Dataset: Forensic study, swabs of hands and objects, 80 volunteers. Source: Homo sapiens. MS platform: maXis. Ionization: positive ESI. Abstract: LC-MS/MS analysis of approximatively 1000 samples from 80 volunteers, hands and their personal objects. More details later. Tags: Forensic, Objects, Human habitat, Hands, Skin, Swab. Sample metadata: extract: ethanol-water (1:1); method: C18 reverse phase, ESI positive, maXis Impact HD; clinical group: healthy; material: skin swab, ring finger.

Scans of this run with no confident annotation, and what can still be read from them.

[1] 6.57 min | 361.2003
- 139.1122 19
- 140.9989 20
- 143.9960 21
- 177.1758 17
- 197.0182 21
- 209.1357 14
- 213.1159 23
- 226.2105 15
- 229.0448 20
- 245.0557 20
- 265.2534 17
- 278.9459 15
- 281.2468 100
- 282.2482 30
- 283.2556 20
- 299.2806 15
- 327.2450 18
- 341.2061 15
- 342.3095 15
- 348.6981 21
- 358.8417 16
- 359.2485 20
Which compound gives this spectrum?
Low-mass fragments fit 139.1122 C9H15O+. No confident formula. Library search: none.

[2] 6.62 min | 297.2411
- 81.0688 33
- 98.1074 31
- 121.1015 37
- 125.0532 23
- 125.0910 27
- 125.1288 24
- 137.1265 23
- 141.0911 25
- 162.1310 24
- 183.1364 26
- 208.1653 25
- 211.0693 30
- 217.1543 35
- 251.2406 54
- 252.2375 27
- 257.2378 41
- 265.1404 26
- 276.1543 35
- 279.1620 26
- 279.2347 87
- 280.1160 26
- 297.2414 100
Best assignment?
The ion is C18H33O3+. Much of the strong signal is not assigned to this ion.

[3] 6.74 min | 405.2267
- 89.0602 4 = C4H9O2+
- 127.0596 4
- 128.0744 6
- 131.0635 4
- 161.1301 4
- 187.0334 4
- 199.1249 4
- 207.8412 4
- 235.0831 5
- 236.1236 4
- 239.1477 6 = C10H23O6+
- 257.1129 4
- 270.2440 11
- 271.2486 7
- 299.2601 4
- 313.9269 5
- 325.2699 100 = C18H38NaO3+ (loss of SO3)
- 326.2751 30
- 327.2837 6
- 345.1326 4
- 385.3148 4
- 405.2290 10 = precursor
What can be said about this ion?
[M+Na]+ of C18H38O6S; probably 2-(2-tetradecoxyethoxy)ethyl hydrogen sulfate, CCCCCCCCCCCCCCOCCOCCOS(=O)(=O)O or a near isomer. Likely class: Organic sulfuric acids and derivatives. This ion alone may not settle the call.

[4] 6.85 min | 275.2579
- 85.1005 11 = C6H13+
- 89.0598 31
- 99.1171 7 = C7H15+
- 107.0704 100 = C4H11O3+
- 108.0741 6
- 113.1298 3
- 169.1931 4
- 213.2220 3
- 275.2584 15 = precursor
What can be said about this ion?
[M+H]+ of C16H34O3; probably 2-(2-dodecoxyethoxy)ethanol, CCCCCCCCCCCCOCCOCCO or a near isomer. Likely class: Organooxygen compounds.
Structure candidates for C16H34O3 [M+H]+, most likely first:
- 2-(2-dodecoxyethoxy)ethanol, CCCCCCCCCCCCOCCOCCO (74%)
- none of these (26%)

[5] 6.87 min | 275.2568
- 85.1013 13 = C6H13+
- 89.0591 38
- 90.0572 6
- 99.0823 5
- 107.0692 100 = C4H11O3+
- 108.0708 8
- 108.9219 3
- 108.9966 6
- 111.1196 6
- 113.1297 6
- 127.1626 7
- 145.1001 6
- 152.1004 10
- 170.1942 6
- 230.1049 6
- 234.1238 6
- 254.0681 4
- 255.1942 5
- 257.1477 6
- 275.2538 15
Best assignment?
Likely formula C16H34O3 ([M+H]+, ion C16H35O3+). This scan alone may not settle the call.
Structure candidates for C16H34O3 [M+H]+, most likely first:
- 2-(2-dodecoxyethoxy)ethanol, CCCCCCCCCCCCOCCOCCO (31%)
- none of these (69%)

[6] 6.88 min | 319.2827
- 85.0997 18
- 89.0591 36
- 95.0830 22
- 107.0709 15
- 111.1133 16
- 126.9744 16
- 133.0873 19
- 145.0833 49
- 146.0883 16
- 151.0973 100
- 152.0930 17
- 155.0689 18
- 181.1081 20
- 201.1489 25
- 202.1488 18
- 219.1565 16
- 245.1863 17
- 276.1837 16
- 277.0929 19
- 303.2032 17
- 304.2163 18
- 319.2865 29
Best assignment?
Likely formula C18H38O4 ([M+H]+, ion C18H39O4+). Much of the strong signal is not assigned to this ion.

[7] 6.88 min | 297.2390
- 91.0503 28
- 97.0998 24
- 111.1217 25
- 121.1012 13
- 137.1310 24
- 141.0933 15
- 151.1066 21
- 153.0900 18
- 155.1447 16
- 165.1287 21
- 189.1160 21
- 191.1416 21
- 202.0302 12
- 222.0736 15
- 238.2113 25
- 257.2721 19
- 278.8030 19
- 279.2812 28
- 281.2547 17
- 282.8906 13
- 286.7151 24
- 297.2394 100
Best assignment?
Ion formula probably C16H34NaO3+. This ion alone may not settle the call. Much of the strong signal is not assigned to this ion.

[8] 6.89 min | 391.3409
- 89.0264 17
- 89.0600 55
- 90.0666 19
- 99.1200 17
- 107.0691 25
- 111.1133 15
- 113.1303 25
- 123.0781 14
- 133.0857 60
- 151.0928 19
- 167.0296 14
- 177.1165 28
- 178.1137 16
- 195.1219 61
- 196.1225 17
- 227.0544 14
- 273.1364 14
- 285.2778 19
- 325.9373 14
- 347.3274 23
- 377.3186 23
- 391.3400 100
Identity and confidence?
Likely formula C22H46O5 ([M+H]+, ion C22H47O5+).

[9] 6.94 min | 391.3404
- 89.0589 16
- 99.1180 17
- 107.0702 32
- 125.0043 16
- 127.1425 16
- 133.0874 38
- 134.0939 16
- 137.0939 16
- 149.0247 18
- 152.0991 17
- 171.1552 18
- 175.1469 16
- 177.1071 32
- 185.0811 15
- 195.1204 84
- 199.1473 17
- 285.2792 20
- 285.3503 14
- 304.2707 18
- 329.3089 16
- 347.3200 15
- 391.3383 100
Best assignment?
Likely formula C22H46O5 ([M+H]+, ion C22H47O5+). Much of the strong signal is not assigned to this ion.

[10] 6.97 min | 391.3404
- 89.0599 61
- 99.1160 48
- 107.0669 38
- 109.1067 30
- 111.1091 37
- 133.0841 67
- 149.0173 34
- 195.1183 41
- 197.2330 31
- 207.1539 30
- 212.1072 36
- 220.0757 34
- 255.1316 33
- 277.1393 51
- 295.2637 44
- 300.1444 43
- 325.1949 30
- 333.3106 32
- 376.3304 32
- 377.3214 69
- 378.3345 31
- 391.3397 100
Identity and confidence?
Ion formula probably C22H47O5+. This scan alone may not settle the call. Much of the strong signal is not assigned to this ion.

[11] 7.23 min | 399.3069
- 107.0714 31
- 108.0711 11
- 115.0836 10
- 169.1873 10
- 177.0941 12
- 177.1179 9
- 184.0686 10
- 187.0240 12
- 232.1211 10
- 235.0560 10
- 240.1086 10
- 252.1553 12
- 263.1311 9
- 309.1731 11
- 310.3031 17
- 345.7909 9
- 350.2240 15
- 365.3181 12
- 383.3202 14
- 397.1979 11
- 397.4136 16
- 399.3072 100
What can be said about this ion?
Ion formula probably C21H44NaO5+. This ion alone may not settle the call.

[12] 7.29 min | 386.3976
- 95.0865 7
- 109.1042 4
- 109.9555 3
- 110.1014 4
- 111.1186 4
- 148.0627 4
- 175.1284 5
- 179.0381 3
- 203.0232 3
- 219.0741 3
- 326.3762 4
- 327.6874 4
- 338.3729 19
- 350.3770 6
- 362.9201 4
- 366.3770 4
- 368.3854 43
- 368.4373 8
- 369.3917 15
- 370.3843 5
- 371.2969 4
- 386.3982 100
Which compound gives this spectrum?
The ion is C24H52NO2+.

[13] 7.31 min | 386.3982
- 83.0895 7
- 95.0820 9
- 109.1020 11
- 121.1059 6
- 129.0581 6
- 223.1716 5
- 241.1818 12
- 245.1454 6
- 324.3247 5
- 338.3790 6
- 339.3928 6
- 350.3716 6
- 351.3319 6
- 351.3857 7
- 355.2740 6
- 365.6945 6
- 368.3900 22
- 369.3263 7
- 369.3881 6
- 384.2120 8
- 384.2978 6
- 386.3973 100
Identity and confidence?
Ion formula probably C24H52NO2+.

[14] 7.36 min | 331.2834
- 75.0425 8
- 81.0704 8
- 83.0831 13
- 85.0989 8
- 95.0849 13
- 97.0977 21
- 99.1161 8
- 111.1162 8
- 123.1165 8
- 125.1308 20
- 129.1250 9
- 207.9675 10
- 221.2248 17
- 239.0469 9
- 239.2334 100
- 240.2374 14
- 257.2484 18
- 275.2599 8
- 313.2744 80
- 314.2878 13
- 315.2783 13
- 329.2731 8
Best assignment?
The ion is C19H39O4+. Much of the strong signal is not assigned to this ion.

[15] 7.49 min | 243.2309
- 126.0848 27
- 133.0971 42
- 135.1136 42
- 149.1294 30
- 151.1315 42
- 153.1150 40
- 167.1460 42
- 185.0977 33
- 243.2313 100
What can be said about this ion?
Ion formula probably C15H31O2+. Much of the strong signal is not assigned to this ion.
